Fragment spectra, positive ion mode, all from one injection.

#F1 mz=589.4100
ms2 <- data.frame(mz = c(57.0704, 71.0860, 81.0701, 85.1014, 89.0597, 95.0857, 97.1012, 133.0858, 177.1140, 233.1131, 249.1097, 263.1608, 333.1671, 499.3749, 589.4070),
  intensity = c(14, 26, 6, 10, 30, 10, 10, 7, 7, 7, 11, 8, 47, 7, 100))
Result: Best ion formula, uncertain: C33H58NaO7+. A better scan would help confirm this. Confidence 0.65. tR 337 s.
Peaks:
- m/z 589.4070 C33H58NaO7+ precursor
- m/z 499.3749 C30H52NaO4+ (loss of C3H6O3)
- m/z 333.1671 C17H26NaO5+
- m/z 263.1608 C14H24NaO3+
- m/z 249.1097 C12H18NaO4+
- m/z 97.1012 C7H13+
- m/z 95.0857 C7H11+
- m/z 85.1014 C6H13+
- m/z 81.0701 C6H9+
- m/z 71.0860 C5H11+
- m/z 57.0704 C4H9+

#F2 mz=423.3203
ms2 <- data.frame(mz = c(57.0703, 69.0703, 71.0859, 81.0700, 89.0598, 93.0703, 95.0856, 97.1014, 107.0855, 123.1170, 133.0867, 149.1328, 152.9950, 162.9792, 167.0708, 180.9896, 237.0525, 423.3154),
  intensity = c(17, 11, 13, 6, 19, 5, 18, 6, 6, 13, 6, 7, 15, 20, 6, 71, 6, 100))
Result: Small ions: 149.1328 C11H17+, 133.0867 C6H13O3+, 123.1170 C9H15+, 107.0855 C8H11+, 97.1014 C7H13+, 95.0856 C7H11+, 93.0703 C7H9+, 89.0598 C4H9O2+, 81.0700 C6H9+, 71.0859 C5H11+, 69.0703 C5H9+, 57.0703 C4H9+. No formula scored well. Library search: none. tR 329 s.

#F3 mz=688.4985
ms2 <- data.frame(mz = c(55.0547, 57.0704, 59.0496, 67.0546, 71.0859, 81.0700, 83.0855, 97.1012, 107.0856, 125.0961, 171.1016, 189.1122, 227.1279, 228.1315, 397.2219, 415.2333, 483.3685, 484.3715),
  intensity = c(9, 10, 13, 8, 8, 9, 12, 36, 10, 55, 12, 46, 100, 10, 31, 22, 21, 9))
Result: Best ion formula, uncertain: C37H70NO10+. tR 328 s.
Peaks:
- m/z 483.3685 C28H51O6+
- m/z 415.2333 C21H35O8+
- m/z 227.1279 C12H19O4+
- m/z 189.1122 C9H17O4+
- m/z 171.1016 C9H15O3+
- m/z 107.0856 C8H11+
- m/z 97.1012 C7H13+
- m/z 83.0855 C6H11+
- m/z 81.0700 C6H9+
- m/z 71.0859 C5H11+
- m/z 67.0546 C5H7+
- m/z 59.0496 C3H7O+
- m/z 57.0704 C4H9+
- m/z 55.0547 C4H7+

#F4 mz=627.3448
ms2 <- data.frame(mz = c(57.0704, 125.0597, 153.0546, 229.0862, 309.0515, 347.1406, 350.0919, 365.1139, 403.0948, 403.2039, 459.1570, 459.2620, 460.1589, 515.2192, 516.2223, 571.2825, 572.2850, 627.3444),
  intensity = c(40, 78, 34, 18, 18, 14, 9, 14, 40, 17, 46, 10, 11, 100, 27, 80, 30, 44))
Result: C36H52O7P+; most likely C36H51O7P as [M+H]+. No structure assigned. Confidence 0.79. tR 333 s.
Peaks:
- m/z 627.3444 C36H52O7P+ precursor
- m/z 571.2825 C32H44O7P+ (loss of C4H8)
- m/z 515.2192 C28H36O7P+
- m/z 459.1570 C24H28O7P+
- m/z 403.2039 C23H32O4P+
- m/z 403.0948 C20H20O7P+
- m/z 365.1139 C18H22O6P+
- m/z 347.1406 C19H24O4P+
- m/z 309.0515 C14H14O6P+
- m/z 229.0862 C14H13O3+
- m/z 153.0546 C8H9O3+
- m/z 125.0597 C7H9O2+
- m/z 57.0704 C4H9+

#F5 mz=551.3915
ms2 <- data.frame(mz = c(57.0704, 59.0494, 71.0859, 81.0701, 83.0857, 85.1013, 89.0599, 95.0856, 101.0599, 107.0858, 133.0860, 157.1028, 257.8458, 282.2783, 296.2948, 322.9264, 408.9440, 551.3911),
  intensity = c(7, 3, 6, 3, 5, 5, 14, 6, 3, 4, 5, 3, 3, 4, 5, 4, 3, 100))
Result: Best ion formula, uncertain: C30H56NaO7+. This ion alone may not settle the call. Confidence 0.50. tR 332 s.
Peaks:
- m/z 551.3911 C30H56NaO7+ precursor
- m/z 107.0858 C8H11+
- m/z 101.0599 C5H9O2+
- m/z 95.0856 C7H11+
- m/z 85.1013 C6H13+
- m/z 83.0857 C6H11+
- m/z 81.0701 C6H9+
- m/z 71.0859 C5H11+
- m/z 59.0494 C3H7O+
- m/z 57.0704 C4H9+

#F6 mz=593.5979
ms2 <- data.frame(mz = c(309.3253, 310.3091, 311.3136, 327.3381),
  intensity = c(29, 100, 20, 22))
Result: [M+H]+ of C38H76N2O2; probably CCCCCCCCCCCCCCCCCC(=O)NCCNC(=O)CCCCCCCCCCCCCCCCC or a near isomer. Confidence 0.75. tR 343 s.
Ranked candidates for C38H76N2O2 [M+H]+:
- CCCCCCCCCCCCCCCCCC(=O)NCCNC(=O)CCCCCCCCCCCCCCCCC: 75%
- not listed: 25%
Peaks:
- m/z 327.3381 C20H43N2O+
- m/z 310.3091 C20H40NO+
- m/z 309.3253 C20H41N2+

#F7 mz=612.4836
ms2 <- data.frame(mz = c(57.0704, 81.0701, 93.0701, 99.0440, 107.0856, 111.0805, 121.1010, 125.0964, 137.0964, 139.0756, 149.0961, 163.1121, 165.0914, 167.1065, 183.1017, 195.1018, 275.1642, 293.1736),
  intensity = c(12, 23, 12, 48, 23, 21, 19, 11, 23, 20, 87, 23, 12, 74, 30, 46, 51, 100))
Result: C35H66NO7+; most likely C35H62O7 as [M+NH4]+. No structure assigned. A better scan would help confirm this. Confidence 0.88. tR 351 s.
Peaks:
- m/z 293.1736 C17H25O4+
- m/z 275.1642 C17H23O3+
- m/z 195.1018 C11H15O3+
- m/z 183.1017 C10H15O3+
- m/z 167.1065 C10H15O2+
- m/z 165.0914 C10H13O2+
- m/z 163.1121 C11H15O+
- m/z 149.0961 C10H13O+
- m/z 139.0756 C8H11O2+
- m/z 137.0964 C9H13O+
- m/z 111.0805 C7H11O+
- m/z 107.0856 C8H11+
- m/z 99.0440 C5H7O2+
- m/z 93.0701 C7H9+
- m/z 81.0701 C6H9+
- m/z 57.0704 C4H9+

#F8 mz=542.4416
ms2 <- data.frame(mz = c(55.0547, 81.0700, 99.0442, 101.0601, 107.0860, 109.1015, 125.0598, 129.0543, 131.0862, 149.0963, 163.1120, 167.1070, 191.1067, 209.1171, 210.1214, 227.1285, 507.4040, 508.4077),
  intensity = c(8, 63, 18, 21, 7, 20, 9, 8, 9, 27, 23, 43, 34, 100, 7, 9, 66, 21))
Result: C31H60NO6+; most likely C31H56O6 as [M+NH4]+. No structure assigned. Confidence 0.82. tR 347 s.
Peaks:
- m/z 507.4040 C31H55O5+ (loss of H2O + NH3)
- m/z 227.1285 C12H19O4+
- m/z 209.1171 C12H17O3+
- m/z 191.1067 C12H15O2+
- m/z 167.1070 C10H15O2+
- m/z 163.1120 C11H15O+
- m/z 149.0963 C10H13O+
- m/z 131.0862 C10H11+
- m/z 129.0543 C6H9O3+
- m/z 125.0598 C7H9O2+
- m/z 109.1015 C8H13+
- m/z 107.0860 C8H11+
- m/z 101.0601 C5H9O2+
- m/z 99.0442 C5H7O2+
- m/z 81.0700 C6H9+
- m/z 55.0547 C4H7+

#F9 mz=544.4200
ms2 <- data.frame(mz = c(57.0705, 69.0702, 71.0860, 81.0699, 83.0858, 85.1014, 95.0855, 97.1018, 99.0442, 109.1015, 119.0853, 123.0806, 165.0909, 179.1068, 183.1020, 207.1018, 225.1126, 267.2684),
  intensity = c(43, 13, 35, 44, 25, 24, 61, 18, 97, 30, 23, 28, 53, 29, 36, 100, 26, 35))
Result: C30H58NO7+; most likely C30H54O7 as [M+NH4]+. No structure assigned. Confidence 0.83. tR 335 s.
Peaks:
- m/z 267.2684 C18H35O+
- m/z 225.1126 C12H17O4+
- m/z 207.1018 C12H15O3+
- m/z 183.1020 C10H15O3+
- m/z 179.1068 C11H15O2+
- m/z 165.0909 C10H13O2+
- m/z 119.0853 C9H11+
- m/z 109.1015 C8H13+
- m/z 99.0442 C5H7O2+
- m/z 97.1018 C7H13+
- m/z 95.0855 C7H11+
- m/z 85.1014 C6H13+
- m/z 83.0858 C6H11+
- m/z 81.0699 C6H9+
- m/z 71.0860 C5H11+
- m/z 69.0702 C5H9+
- m/z 57.0705 C4H9+

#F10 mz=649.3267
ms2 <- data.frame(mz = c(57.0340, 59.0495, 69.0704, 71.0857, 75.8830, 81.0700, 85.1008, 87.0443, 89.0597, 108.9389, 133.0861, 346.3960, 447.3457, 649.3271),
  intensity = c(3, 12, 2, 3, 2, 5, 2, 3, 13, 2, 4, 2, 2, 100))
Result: Best ion formula, uncertain: C36H51NaO7P+. This ion alone may not settle the call. Confidence 0.69. tR 333 s.
Peaks:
- m/z 649.3271 C36H51NaO7P+ precursor
- m/z 87.0443 C4H7O2+
- m/z 85.1008 C6H13+
- m/z 81.0700 C6H9+
- m/z 71.0857 C5H11+
- m/z 69.0704 C5H9+
- m/z 59.0495 C3H7O+
- m/z 57.0340 C3H5O+

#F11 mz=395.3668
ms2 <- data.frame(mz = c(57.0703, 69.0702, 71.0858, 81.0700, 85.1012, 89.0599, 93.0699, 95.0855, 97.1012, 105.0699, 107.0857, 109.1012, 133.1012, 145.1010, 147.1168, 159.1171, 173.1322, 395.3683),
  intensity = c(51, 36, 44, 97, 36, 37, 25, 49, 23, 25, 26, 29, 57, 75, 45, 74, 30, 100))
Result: C29H47+; most likely C29H50O2 as [M+H-2H2O]+. No structure assigned. Confidence 0.86. tR 341 s.
Peaks:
- m/z 395.3683 C29H47+ precursor
- m/z 173.1322 C13H17+
- m/z 159.1171 C12H15+
- m/z 147.1168 C11H15+
- m/z 145.1010 C11H13+
- m/z 133.1012 C10H13+
- m/z 109.1012 C8H13+
- m/z 107.0857 C8H11+
- m/z 105.0699 C8H9+
- m/z 97.1012 C7H13+
- m/z 95.0855 C7H11+
- m/z 93.0699 C7H9+
- m/z 85.1012 C6H13+
- m/z 81.0700 C6H9+
- m/z 71.0858 C5H11+
- m/z 69.0702 C5H9+
- m/z 57.0703 C4H9+

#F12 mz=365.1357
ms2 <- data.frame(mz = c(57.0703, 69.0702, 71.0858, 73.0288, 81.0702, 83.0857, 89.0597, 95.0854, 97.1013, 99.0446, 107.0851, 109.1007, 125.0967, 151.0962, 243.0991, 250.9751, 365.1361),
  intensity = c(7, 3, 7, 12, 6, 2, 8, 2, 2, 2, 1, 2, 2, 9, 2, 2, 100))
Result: Tentatively Di(propylene glycol) dibenzoate, CC(COCC(C)OC(=O)c1ccccc1)OC(=O)c1ccccc1 (C20H22O5, [M+Na]+). This ion alone may not settle the call. Confidence 0.52. tR 334 s.
Peaks:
- m/z 365.1361 C20H22NaO5+ precursor
- m/z 243.0991 C13H16NaO3+
- m/z 151.0962 C6H15O4+
- m/z 109.1007 C8H13+
- m/z 107.0851 C8H11+
- m/z 99.0446 C5H7O2+
- m/z 97.1013 C7H13+
- m/z 95.0854 C7H11+
- m/z 83.0857 C6H11+
- m/z 81.0702 C6H9+
- m/z 73.0288 C3H5O2+
- m/z 71.0858 C5H11+
- m/z 69.0702 C5H9+
- m/z 57.0703 C4H9+

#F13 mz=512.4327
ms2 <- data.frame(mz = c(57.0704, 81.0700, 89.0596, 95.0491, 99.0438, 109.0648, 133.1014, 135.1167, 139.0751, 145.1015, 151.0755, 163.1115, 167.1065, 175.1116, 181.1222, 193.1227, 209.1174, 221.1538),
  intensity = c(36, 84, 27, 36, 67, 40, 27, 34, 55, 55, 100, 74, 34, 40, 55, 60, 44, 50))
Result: C30H58NO5+; most likely C30H54O5 as [M+NH4]+. No structure assigned. Confidence 0.77. tR 339 s.
Peaks:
- m/z 221.1538 C14H21O2+
- m/z 209.1174 C12H17O3+
- m/z 193.1227 C12H17O2+
- m/z 181.1222 C11H17O2+
- m/z 175.1116 C12H15O+
- m/z 167.1065 C10H15O2+
- m/z 163.1115 C11H15O+
- m/z 151.0755 C9H11O2+
- m/z 145.1015 C11H13+
- m/z 139.0751 C8H11O2+
- m/z 135.1167 C10H15+
- m/z 133.1014 C10H13+
- m/z 109.0648 C7H9O+
- m/z 99.0438 C5H7O2+
- m/z 95.0491 C6H7O+
- m/z 81.0700 C6H9+
- m/z 57.0704 C4H9+

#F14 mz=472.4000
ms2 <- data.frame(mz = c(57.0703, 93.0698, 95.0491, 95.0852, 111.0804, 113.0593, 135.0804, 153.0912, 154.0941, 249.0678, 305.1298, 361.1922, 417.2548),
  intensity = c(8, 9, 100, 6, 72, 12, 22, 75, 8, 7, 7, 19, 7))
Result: C27H54NO5+; most likely C27H50O5 as [M+NH4]+. No structure assigned. A better scan would help confirm this. Confidence 0.71. tR 336 s.
Peaks:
- m/z 153.0912 C9H13O2+
- m/z 113.0593 C6H9O2+
- m/z 111.0804 C7H11O+
- m/z 95.0852 C7H11+
- m/z 95.0491 C6H7O+
- m/z 93.0698 C7H9+
- m/z 57.0703 C4H9+

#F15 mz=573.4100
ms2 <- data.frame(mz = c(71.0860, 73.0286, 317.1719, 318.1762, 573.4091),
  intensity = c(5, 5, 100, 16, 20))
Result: C33H58NaO6+; most likely C33H58O6 as [M+Na]+. No structure assigned. Confidence 0.87. tR 345 s.
Peaks:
- m/z 573.4091 C33H58NaO6+ precursor
- m/z 317.1719 C17H26NaO4+
- m/z 73.0286 C3H5O2+
- m/z 71.0860 C5H11+

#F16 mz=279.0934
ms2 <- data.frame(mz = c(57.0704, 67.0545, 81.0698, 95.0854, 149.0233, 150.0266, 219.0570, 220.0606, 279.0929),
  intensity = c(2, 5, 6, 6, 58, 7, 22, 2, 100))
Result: Best ion formula, uncertain: C18H16OP+. tR 329 s.

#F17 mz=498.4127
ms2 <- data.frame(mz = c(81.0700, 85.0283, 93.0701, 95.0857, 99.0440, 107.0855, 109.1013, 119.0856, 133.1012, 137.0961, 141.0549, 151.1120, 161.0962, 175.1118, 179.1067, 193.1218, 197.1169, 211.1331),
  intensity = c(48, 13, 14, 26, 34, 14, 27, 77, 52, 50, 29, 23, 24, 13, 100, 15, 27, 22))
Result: Tentative formulas, best first: C29H56NO5+ (97% of fragment height). Under C29H56NO5+: peaks explained: 211.1331 C12H19O3+, 197.1169 C11H17O3+, 193.1218 C12H17O2+, 179.1067 C11H15O2+, 175.1118 C12H15O+, 161.0962 C11H13O+, 151.1120 C10H15O+, 141.0549 C7H9O3+, 137.0961 C9H13O+, 133.1012 C10H13+, 119.0856 C9H11+, 109.1013 C8H13+, 107.0855 C8H11+, 99.0440 C5H7O2+, 95.0857 C7H11+, 93.0701 C7H9+, 85.0283 C4H5O2+, 81.0700 C6H9+. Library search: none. tR 342 s.

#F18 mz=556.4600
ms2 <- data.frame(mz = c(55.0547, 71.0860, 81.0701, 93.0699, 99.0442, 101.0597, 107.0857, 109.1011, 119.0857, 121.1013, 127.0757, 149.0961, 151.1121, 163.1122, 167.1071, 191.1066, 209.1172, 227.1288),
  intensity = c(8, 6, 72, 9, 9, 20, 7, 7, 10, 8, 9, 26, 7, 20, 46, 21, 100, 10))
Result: C32H62NO6+; most likely C32H58O6 as [M+NH4]+. No structure assigned. Confidence 0.78. tR 351 s.
Peaks:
- m/z 227.1288 C12H19O4+
- m/z 209.1172 C12H17O3+
- m/z 191.1066 C12H15O2+
- m/z 167.1071 C10H15O2+
- m/z 163.1122 C11H15O+
- m/z 151.1121 C10H15O+
- m/z 149.0961 C10H13O+
- m/z 127.0757 C7H11O2+
- m/z 119.0857 C9H11+
- m/z 109.1011 C8H13+
- m/z 107.0857 C8H11+
- m/z 101.0597 C5H9O2+
- m/z 99.0442 C5H7O2+
- m/z 93.0699 C7H9+
- m/z 81.0701 C6H9+
- m/z 71.0860 C5H11+
- m/z 55.0547 C4H7+

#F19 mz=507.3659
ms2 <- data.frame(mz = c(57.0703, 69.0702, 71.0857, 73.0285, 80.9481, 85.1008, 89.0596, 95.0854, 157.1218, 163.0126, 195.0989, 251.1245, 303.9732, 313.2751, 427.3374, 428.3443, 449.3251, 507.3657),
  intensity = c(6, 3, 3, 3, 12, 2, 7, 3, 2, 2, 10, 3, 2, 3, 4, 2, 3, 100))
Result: Best ion formula, uncertain: C28H52NaO6+. A better scan would help confirm this. Confidence 0.82. tR 331 s.
Peaks:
- m/z 507.3657 C28H52NaO6+ precursor
- m/z 427.3374 C23H48NaO5+ (loss of C5H4O)
- m/z 313.2751 C19H37O3+
- m/z 251.1245 C12H20NaO4+
- m/z 195.0989 C9H16NaO3+
- m/z 157.1218 C9H17O2+
- m/z 95.0854 C7H11+
- m/z 85.1008 C6H13+
- m/z 73.0285 C3H5O2+
- m/z 71.0857 C5H11+
- m/z 69.0702 C5H9+
- m/z 57.0703 C4H9+

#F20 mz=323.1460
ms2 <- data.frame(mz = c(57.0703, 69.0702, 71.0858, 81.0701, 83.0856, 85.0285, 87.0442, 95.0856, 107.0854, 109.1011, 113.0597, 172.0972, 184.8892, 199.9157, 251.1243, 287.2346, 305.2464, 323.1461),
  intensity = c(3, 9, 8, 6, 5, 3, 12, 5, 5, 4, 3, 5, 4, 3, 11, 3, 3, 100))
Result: Best ion formula, uncertain: C15H24NaO6+. Confidence 0.60. tR 328 s.
Peaks:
- m/z 323.1461 C15H24NaO6+ precursor
- m/z 251.1243 C12H20NaO4+ (loss of C3H4O2)
- m/z 113.0597 C6H9O2+
- m/z 109.1011 C8H13+
- m/z 107.0854 C8H11+
- m/z 95.0856 C7H11+
- m/z 87.0442 C4H7O2+
- m/z 85.0285 C4H5O2+
- m/z 83.0856 C6H11+
- m/z 81.0701 C6H9+
- m/z 71.0858 C5H11+
- m/z 69.0702 C5H9+
- m/z 57.0703 C4H9+

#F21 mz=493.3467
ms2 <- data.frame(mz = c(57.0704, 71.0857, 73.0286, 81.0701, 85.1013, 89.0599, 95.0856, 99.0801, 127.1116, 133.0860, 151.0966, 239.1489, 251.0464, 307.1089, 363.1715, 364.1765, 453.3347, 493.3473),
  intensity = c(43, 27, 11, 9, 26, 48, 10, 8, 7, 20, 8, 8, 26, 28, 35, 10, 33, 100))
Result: Small ions: 95.0856 C7H11+, 89.0599 C4H9O2+, 85.1013 C6H13+, 81.0701 C6H9+, 73.0286 C3H5O2+, 71.0857 C5H11+, 57.0704 C4H9+. No formula scored well. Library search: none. tR 330 s.

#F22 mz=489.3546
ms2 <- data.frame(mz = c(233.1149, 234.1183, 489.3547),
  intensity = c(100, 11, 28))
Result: C28H50NaO5+; most likely C28H50O5 as [M+Na]+. No structure assigned. Confidence 0.89. tR 334 s.
Peaks:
- m/z 489.3547 C28H50NaO5+ precursor
- m/z 233.1149 C12H18NaO3+

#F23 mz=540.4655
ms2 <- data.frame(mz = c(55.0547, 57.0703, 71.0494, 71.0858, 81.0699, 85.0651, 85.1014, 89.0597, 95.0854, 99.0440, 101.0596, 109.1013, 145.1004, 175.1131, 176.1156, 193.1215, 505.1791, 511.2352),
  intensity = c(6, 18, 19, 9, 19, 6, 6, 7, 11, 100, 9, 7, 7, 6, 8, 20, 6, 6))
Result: Best ion formula, uncertain: C32H62NO5+. This ion alone may not settle the call. Confidence 0.51. tR 349 s.
Peaks:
- m/z 193.1215 C12H17O2+
- m/z 145.1004 C11H13+
- m/z 109.1013 C8H13+
- m/z 101.0596 C5H9O2+
- m/z 99.0440 C5H7O2+
- m/z 95.0854 C7H11+
- m/z 85.1014 C6H13+
- m/z 85.0651 C5H9O+
- m/z 81.0699 C6H9+
- m/z 71.0858 C5H11+
- m/z 71.0494 C4H7O+
- m/z 57.0703 C4H9+
- m/z 55.0547 C4H7+

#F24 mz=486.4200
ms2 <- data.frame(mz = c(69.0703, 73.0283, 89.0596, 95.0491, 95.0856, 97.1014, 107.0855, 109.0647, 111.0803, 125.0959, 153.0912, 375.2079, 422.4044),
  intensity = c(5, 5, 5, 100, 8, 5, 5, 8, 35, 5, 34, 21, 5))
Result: Small ions: 107.0855 C8H11+, 95.0856 C7H11+, 89.0596 C4H9O2+, 69.0703 C5H9+. No formula scored well. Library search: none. tR 342 s.

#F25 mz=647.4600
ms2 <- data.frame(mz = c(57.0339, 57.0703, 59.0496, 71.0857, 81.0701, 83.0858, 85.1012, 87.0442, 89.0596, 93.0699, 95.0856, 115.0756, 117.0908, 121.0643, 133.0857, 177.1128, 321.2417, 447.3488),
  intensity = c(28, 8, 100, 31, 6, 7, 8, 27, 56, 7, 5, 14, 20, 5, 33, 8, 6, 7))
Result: Small ions: 115.0756 C6H11O2+, 95.0856 C7H11+, 93.0699 C7H9+, 89.0596 C4H9O2+, 87.0442 C4H7O2+, 85.1012 C6H13+, 83.0858 C6H11+, 81.0701 C6H9+, 71.0857 C5H11+, 59.0496 C3H7O+, 57.0703 C4H9+, 57.0339 C3H5O+. No formula scored well. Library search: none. tR 328 s.

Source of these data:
Species: Homo sapiens
Acquired on: Q Exactive
Run details: time: day 3; extract: ethanol-water (9:1); material: oral cavity swab; method: C18 reverse phase, positive ESI, Q Exactive
Accession: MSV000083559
